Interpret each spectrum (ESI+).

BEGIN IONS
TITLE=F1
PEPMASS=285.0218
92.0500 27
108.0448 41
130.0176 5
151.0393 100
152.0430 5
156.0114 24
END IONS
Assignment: Composition C10H10ClN4O2S+; not identified further. Retention 2.8 min.

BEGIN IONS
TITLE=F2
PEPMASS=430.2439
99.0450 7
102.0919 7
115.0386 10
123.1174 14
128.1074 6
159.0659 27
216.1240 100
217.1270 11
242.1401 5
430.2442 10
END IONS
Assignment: [M+H]+ of C21H35NO8, probably COC(=O)CCC(=O)OCCN1C(C)(C)CC(OC(=O)CCC(=O)OC)CC1(C)C. Retention 2.9 min.
Peaks:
- 430.2442 = C21H36NO8+ precursor
- 242.1401 = C12H20NO4+
- 216.1240 = C10H18NO4+
- 159.0659 = C7H11O4+
- 128.1074 = C7H14NO+
- 123.1174 = C9H15+
- 115.0386 = C5H7O3+
- 102.0919 = C5H12NO+
- 99.0450 = C5H7O2+
Chance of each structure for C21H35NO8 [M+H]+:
- COC(=O)CCC(=O)OCCN1C(C)(C)CC(OC(=O)CCC(=O)OC)CC1(C)C, p=78%
- none of these, p=22%

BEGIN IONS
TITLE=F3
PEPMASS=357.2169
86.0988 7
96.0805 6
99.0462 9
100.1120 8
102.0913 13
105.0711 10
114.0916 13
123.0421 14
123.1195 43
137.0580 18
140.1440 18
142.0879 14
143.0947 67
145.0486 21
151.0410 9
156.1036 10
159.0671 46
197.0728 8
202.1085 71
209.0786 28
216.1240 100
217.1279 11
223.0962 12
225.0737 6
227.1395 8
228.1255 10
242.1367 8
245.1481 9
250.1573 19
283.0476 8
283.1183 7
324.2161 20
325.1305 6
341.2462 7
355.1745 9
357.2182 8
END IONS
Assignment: Likely magnesium adduct ion: MgC17H34N2O2Cl+. Retention 3.0 min.

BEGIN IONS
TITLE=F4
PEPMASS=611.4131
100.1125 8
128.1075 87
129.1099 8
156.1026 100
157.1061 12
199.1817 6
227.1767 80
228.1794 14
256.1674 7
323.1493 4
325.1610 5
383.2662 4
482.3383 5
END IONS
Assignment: Fragments with one fitting formula: 156.1026 C8H14NO2+, 128.1075 C7H14NO+, 100.1125 C6H14N+. Formula: undetermined. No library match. Retention 3.3 min.

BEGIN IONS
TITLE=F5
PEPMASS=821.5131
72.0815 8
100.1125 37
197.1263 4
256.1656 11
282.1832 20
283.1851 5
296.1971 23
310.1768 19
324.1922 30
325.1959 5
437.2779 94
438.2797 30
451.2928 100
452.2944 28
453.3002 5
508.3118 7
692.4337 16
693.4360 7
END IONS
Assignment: Fragments with one fitting formula: 100.1125 C6H14N+, 72.0815 C4H10N+. Formula: undetermined. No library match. Retention 4.0 min.

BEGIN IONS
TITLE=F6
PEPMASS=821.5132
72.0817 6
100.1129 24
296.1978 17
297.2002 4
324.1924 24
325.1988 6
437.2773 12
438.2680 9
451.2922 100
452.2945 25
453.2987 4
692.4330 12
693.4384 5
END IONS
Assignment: Fragments with one fitting formula: 100.1129 C6H14N+, 72.0817 C4H10N+. Formula: undetermined. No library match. Retention 4.1 min.

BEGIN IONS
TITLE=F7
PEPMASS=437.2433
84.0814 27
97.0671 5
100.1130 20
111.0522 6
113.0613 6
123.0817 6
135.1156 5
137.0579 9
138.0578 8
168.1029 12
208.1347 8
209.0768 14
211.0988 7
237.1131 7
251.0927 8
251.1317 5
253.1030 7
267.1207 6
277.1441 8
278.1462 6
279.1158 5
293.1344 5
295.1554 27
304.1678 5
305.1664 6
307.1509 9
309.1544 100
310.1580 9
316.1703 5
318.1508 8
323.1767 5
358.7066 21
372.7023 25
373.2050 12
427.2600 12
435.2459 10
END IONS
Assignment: Fragments with one fitting formula: 168.1029 C9H14NO2+, 123.0817 C8H11O+, 100.1130 C6H14N+, 84.0814 C5H10N+. Formula: undetermined. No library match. Retention 4.1 min.

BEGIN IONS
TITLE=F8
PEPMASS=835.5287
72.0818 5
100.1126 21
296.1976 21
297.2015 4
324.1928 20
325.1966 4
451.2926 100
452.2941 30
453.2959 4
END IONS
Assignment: Fragments with one fitting formula: 100.1126 C6H14N+, 72.0818 C4H10N+. Formula: undetermined. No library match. Retention 4.2 min.

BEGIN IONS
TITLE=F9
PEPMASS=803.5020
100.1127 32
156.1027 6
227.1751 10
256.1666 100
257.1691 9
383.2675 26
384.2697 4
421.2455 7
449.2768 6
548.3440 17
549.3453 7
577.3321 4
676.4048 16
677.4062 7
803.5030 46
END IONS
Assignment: Fragments with one fitting formula: 156.1027 C8H14NO2+, 100.1127 C6H14N+. Formula: undetermined. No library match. Retention 4.4 min.

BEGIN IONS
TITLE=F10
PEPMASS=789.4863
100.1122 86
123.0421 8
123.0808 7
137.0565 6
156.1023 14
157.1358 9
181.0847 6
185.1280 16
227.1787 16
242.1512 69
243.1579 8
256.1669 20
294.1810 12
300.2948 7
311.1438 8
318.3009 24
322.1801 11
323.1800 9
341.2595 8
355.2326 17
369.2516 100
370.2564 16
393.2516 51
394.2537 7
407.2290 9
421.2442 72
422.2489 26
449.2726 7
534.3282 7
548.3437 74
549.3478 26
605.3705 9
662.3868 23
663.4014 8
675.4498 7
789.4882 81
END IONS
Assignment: Fragments with one fitting formula: 123.0808 C8H11O+, 100.1122 C6H14N+. Formula: undetermined. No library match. Retention 4.5 min.

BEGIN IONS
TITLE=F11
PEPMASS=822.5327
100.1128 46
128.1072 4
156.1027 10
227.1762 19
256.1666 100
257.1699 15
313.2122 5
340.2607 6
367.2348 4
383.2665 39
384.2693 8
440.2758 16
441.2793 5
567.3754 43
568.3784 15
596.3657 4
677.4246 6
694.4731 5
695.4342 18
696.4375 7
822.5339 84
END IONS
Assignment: Fragments with one fitting formula: 156.1027 C8H14NO2+, 100.1128 C6H14N+. Formula: undetermined. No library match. Retention 4.5 min.

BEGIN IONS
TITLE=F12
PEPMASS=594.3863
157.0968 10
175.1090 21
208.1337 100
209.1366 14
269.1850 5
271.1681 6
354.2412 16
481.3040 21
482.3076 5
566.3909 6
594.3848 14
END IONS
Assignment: [M+H]+ of C30H51N5O7; a weak lead is Destruxin B, CCC(C)C1N=C(O)C2CCCN2C(=O)C(CC(C)C)OC(=O)CCN=C(O)C(C)N(C)C(=O)C(C(C)C)N(C)C1=O or something close to it. Retention 4.5 min.
Peaks:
- 594.3848 = C30H52N5O7+ precursor
- 566.3909 = C29H52N5O6+ (loss of CO)
- 481.3040 = C24H41N4O6+
- 208.1337 = C12H18NO2+
- 175.1090 = C7H15N2O3+
- 157.0968 = C7H13N2O2+

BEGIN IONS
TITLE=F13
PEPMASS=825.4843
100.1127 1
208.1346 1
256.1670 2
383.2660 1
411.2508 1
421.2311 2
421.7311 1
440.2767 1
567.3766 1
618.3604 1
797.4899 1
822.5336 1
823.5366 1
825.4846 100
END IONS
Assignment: Mass differences fit CO to 797.4899. Fragments with one fitting formula: 100.1127 C6H14N+. Formula: undetermined. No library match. Retention 4.6 min.

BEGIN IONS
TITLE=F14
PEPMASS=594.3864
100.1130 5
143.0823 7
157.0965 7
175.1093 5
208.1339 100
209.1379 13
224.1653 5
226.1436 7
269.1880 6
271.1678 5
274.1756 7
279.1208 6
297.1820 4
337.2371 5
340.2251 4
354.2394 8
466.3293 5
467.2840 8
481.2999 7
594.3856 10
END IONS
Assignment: [M+H]+ of C30H51N5O7; a weak lead is Destruxin B, CCC(C)C1N=C(O)C2CCCN2C(=O)C(CC(C)C)OC(=O)CCN=C(O)C(C)N(C)C(=O)C(C(C)C)N(C)C1=O or something close to it. Retention 4.6 min.
Peaks:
- 594.3856 = C30H52N5O7+ precursor
- 466.3293 = C25H44N3O5+
- 354.2394 = C18H32N3O4+
- 340.2251 = C17H30N3O4+
- 297.1820 = C15H25N2O4+
- 279.1208 = C10H19N2O7+
- 269.1880 = C14H25N2O3+
- 226.1436 = C12H20NO3+
- 224.1653 = C13H22NO2+
- 208.1339 = C12H18NO2+
- 143.0823 = C6H11N2O2+
- 100.1130 = C6H14N+

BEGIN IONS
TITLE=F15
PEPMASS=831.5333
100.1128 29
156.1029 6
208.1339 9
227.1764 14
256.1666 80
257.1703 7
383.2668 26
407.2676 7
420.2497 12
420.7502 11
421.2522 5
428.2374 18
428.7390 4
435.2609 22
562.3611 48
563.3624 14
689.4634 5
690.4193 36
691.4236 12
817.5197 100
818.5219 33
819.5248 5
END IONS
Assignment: Fragments with one fitting formula: 156.1029 C8H14NO2+, 100.1128 C6H14N+. Formula: undetermined. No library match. Retention 4.7 min.

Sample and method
Organism or sample type: Pyrenochaeta gentianicola
Mass spectrometer: impact HD
Preparation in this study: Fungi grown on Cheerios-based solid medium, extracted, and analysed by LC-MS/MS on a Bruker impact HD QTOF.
Medium: Cheerios-based medium
Material: fungal culture extract
Study: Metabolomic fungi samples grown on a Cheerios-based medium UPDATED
